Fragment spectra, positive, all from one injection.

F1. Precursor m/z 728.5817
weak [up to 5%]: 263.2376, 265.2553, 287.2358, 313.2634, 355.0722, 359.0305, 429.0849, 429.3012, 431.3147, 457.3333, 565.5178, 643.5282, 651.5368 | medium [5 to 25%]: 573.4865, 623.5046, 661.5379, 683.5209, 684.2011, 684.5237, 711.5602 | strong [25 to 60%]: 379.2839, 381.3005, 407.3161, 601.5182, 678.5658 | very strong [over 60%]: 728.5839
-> Tentative composition C45H78NO6+. Class: Glycerolipids. This scan alone may not settle the call. (p = 0.88). Eluted at 485 s.
Peak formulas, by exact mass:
- 728.5839 C45H78NO6+ (precursor)
- 711.5602 C45H75O6+ loss of NH3
- 684.5237 C42H70NO6+ loss of C3H8
- 683.5209 C43H71O6+ loss of C2H7N
- 678.5658 C41H76NO6+ loss of C4H2
- 661.5379 C41H73O6+ loss of C4H5N
- 651.5368 C43H71O4+ loss of C2H7NO2
- 643.5282 C41H71O5+ loss of C4H7NO
- 623.5046 C41H67O4+ loss of C4H11NO2
- 601.5182 C39H69O4+ loss of C6H9NO2
- 573.4865 C37H65O4+ loss of C8H13NO2
- 565.5178 C36H69O4+ loss of C9H9NO2
- 457.3333 C29H45O4+
- 431.3147 C27H43O4+
- 429.3012 C27H41O4+
- 407.3161 C25H43O4+
- 381.3005 C23H41O4+
- 379.2839 C23H39O4+
- 287.2358 C20H31O+
- 263.2376 C18H31O+

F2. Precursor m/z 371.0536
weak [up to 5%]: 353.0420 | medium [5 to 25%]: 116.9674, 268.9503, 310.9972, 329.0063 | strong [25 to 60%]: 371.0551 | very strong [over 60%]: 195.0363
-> Reads as metal adduct ion. (p = 0.78). Eluted at 640 s.

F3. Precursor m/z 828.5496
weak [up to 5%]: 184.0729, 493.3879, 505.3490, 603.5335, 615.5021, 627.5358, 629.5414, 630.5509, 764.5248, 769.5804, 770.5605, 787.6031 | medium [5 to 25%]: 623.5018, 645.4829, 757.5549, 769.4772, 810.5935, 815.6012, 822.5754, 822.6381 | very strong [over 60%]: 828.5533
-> Tentative composition C46H80NNaO8P+. (p = 0.58). Eluted at 357 s.
Peak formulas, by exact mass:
- 828.5533 C46H80NNaO8P+ (precursor)
- 769.4772 C43H71NaO8P+ loss of C3H9N

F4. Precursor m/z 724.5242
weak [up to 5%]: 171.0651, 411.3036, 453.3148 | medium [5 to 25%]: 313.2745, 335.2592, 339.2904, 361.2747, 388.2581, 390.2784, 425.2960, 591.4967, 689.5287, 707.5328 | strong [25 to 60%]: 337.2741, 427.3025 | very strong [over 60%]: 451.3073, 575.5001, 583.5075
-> Tentative composition C41H75NO7P+. Class: Glycerophospholipids. (p = 0.74). Eluted at 386 s.
Peak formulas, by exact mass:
- 583.5075 C39H67O3+ loss of C2H8NO4P
- 411.3036 C24H44O3P+
- 361.2747 C23H37O3+
- 339.2904 C21H39O3+
- 337.2741 C21H37O3+
- 335.2592 C21H35O3+
- 313.2745 C19H37O3+
- 171.0651 C8H11O4+

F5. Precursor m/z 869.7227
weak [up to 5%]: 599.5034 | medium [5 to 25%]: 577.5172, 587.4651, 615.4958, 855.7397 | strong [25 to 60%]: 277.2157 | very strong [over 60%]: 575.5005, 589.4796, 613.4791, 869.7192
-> Tentative composition C55H97O7+. Eluted at 550 s.
Peak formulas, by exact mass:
- 869.7192 C55H97O7+ (precursor)
- 615.4958 C39H67O5+
- 613.4791 C39H65O5+
- 599.5034 C39H67O4+
- 589.4796 C37H65O5+
- 587.4651 C37H63O5+
- 577.5172 C37H69O4+
- 575.5005 C37H67O4+
- 277.2157 C18H29O2+

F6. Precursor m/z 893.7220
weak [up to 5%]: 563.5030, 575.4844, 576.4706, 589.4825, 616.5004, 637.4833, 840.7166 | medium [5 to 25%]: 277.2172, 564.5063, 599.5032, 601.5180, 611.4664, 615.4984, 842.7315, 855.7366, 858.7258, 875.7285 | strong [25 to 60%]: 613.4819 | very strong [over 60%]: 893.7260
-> Tentative composition C55H98NaO7+. Eluted at 540 s.
Peak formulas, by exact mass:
- 893.7260 C55H98NaO7+ (precursor)
- 637.4833 C39H66NaO5+
- 277.2172 C18H29O2+

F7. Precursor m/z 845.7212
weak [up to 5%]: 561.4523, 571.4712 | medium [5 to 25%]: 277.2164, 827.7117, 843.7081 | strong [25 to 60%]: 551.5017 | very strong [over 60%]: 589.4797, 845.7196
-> Tentative composition C53H97O7+. Eluted at 549 s.
Peak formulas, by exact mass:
- 845.7196 C53H97O7+ (precursor)
- 827.7117 C53H95O6+ loss of H2O
- 589.4797 C37H65O5+
- 571.4712 C37H63O4+
- 561.4523 C35H61O5+
- 551.5017 C35H67O4+
- 277.2164 C18H29O2+

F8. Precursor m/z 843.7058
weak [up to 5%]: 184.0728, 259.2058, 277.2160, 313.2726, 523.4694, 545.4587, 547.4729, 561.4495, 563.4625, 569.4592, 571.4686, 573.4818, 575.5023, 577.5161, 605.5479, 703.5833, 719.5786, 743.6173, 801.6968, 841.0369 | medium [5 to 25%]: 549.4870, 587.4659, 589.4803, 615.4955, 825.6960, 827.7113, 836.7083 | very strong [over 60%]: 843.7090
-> Tentative composition C51H96NaO7+. Eluted at 534 s.
Peak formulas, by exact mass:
- 843.7090 C51H96NaO7+ (precursor)
- 825.6960 C51H94NaO6+ loss of H2O
- 743.6173 C45H84NaO6+ loss of C6H12O
- 615.4955 C37H68NaO5+
- 587.4659 C35H64NaO5+
- 573.4818 C35H66NaO4+
- 571.4686 C35H64NaO4+
- 563.4625 C33H64NaO5+
- 313.2726 C19H37O3+
- 259.2058 C18H27O+

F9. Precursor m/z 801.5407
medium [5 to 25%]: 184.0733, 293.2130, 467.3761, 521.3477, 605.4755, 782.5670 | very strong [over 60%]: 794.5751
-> Tentative composition C47H78O8P+. This ion alone may not settle the call. Some main peaks are unassigned, so the spectrum may be mixed. Eluted at 357 s.

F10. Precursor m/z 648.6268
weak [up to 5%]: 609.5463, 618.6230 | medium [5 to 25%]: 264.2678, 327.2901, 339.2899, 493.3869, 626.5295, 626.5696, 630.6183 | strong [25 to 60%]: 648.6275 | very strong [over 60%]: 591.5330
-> Tentative composition C42H82NO3+. Eluted at 492 s.

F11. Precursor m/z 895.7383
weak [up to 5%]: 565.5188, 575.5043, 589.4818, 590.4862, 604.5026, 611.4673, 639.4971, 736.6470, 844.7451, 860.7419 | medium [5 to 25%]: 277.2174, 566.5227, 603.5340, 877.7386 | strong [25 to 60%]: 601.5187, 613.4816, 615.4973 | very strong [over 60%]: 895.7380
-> Tentative composition C57H99O7+. This scan alone may not settle the call. (p = 0.77). Eluted at 556 s.
Chance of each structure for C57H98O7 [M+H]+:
- CCCCCCCC=CCC=CCCCCCCCCCCCC(=O)OCC1OC(OC2CCC3(C)C(=CCC4C3CCC3(C)C(C(C)CCCC(C)C)CCC43)C2)C(O)C(O)C1O 0.10
- CCCCCCCCC=CCCCCCCCC(=O)OCCCCCCC(CCCCCCOC(=O)CCCCCCCC=CCCCCCCCC)OC(=O)Oc1ccc(C)cc1 0.06
- CCCCCCCCC=CCCCCCCCCCCCC(=O)OCC1OC(OC2CCC3(C)C(=CCC4C3CCC3(C)C(C(C)C=CC(CC)C(C)C)CCC43)C2)C(O)C(O)C1O 0.03
- none of these 0.81
Peak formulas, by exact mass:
- 895.7380 C57H99O7+ (precursor)
- 639.4971 C41H67O5+
- 615.4973 C39H67O5+
- 613.4816 C39H65O5+
- 611.4673 C39H63O5+
- 603.5340 C39H71O4+
- 601.5187 C39H69O4+
- 589.4818 C37H65O5+
- 575.5043 C37H67O4+
- 565.5188 C36H69O4+
- 277.2174 C18H29O2+

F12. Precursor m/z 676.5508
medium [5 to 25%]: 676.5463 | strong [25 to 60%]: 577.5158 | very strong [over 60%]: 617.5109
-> Ranked ion formulas (unconfirmed): C41H74NO6+ 0.68. The first would be C41H70O6 as [M+NH4]+. If C41H74NO6+: peaks explained: 617.5109 C39H69O5+, 577.5158 C37H69O4+. Eluted at 480 s.

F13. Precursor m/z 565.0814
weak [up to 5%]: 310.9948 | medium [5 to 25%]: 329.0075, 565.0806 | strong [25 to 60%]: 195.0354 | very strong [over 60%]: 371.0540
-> Ranked ion formulas (unconfirmed): C16H27N2O16P2+ 0.15. Eluted at 471 s.

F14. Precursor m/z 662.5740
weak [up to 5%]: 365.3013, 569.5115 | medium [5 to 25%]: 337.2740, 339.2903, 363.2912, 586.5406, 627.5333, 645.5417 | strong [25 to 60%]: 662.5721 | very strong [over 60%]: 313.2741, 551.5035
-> Ranked ion formulas (unconfirmed): C41H76NO5+ 0.26. Eluted at 469 s.

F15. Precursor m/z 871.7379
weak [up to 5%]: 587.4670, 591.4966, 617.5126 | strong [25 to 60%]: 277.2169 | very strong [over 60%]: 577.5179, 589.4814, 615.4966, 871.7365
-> Tentative composition C55H99O7+. Eluted at 566 s.
Peak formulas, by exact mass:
- 871.7365 C55H99O7+ (precursor)
- 617.5126 C39H69O5+
- 615.4966 C39H67O5+
- 591.4966 C37H67O5+
- 589.4814 C37H65O5+
- 587.4670 C37H63O5+
- 577.5179 C37H69O4+
- 277.2169 C18H29O2+

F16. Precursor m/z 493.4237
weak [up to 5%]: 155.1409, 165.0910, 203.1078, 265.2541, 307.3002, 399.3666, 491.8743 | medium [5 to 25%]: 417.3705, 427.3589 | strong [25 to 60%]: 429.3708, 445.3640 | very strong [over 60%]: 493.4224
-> Tentative composition C31H57O4+. (p = 0.55). Eluted at 588 s.
Peak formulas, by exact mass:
- 493.4224 C31H57O4+ (precursor)
- 429.3708 C29H49O2+ loss of C2H8O2
- 427.3589 C29H47O2+ loss of C2H10O2
- 417.3705 C28H49O2+ loss of C3H8O2
- 307.3002 C21H39O+ loss of C10H18O3
- 265.2541 C18H33O+
- 203.1078 C13H15O2+
- 165.0910 C10H13O2+

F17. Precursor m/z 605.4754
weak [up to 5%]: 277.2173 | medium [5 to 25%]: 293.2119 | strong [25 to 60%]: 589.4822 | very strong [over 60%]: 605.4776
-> Tentative composition C37H65O6+. This scan alone may not settle the call. Eluted at 535 s.

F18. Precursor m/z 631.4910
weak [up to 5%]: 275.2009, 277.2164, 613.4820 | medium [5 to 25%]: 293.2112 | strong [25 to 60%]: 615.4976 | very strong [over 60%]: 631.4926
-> Ranked ion formulas (unconfirmed): C39H67O6+ 0.85; C34H67N2O8+ 0.10. The first would be C39H66O6 as [M+H]+. If C39H67O6+: assigned ions: 613.4820 C39H65O5+, 293.2112 C18H29O3+, 277.2164 C18H29O2+, 275.2009 C18H27O2+. Losses from the precursor: H2O to 613.4820. Eluted at 538 s.

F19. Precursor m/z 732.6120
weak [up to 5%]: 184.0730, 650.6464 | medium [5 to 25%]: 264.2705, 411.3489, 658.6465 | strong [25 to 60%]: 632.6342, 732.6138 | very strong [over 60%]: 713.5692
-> Tentative composition C45H82NO6+. This scan alone may not settle the call. Some main peaks are unassigned, so the spectrum may be mixed. Eluted at 535 s.

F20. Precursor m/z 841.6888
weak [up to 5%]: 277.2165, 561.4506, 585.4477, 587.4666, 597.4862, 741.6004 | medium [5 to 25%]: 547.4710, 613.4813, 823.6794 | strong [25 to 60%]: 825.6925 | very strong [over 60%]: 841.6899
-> Tentative composition C53H93O7+. (p = 0.57). Eluted at 516 s.
Chance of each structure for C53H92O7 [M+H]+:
- Sitoindoside II, CCCCCCCCC=CCCCCCCCC(=O)OCC1OC(OC2CCC3(C)C(=CCC4C3CCC3(C)C(C(C)CCC(CC)C(C)C)CCC43)C2)C(O)C(O)C1O 0.14
- C=C(C)C(CC)CCC(C)C1CCC2C3CC=C4CC(OC5OC(COC(=O)CCCCCCCCCCCCCCCCC)C(O)C(O)C5O)CCC4(C)C3CCC12C 0.07
- CC=C(CCC(C)C1CCC2C3CC=C4CC(OC5OC(COC(=O)CCCCCCCCCCCCCCCCC)C(O)C(O)C5O)CCC4(C)C3CCC12C)C(C)C 0.05
- CCCCCCCCCC=CCCCCCCCC(=O)OCC1OC(OC2CCC3(C)C(=CCC4C3CCC3(C)C(C(C)CCC(C)C(C)C)CCC43)C2)C(O)C(O)C1O 0.03
- none of these 0.71
Peak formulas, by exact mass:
- 841.6899 C53H93O7+ (precursor)
- 823.6794 C53H91O6+ loss of H2O
- 741.6004 C47H81O6+ loss of C6H12O
- 613.4813 C39H65O5+
- 597.4862 C39H65O4+
- 587.4666 C37H63O5+
- 585.4477 C37H61O5+
- 561.4506 C35H61O5+
- 547.4710 C35H63O4+
- 277.2165 C18H29O2+

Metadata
Source: Rattus norvegicus
Preparation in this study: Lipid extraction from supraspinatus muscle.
Health: rotator cuff tear
Material: supraspinatus muscle
Setting: left shoulder
Time: 60 days after surgery
Dataset: Metabolomics Workbench ST000666 - GNPS - Rat Rotator Cuff Lipidomics
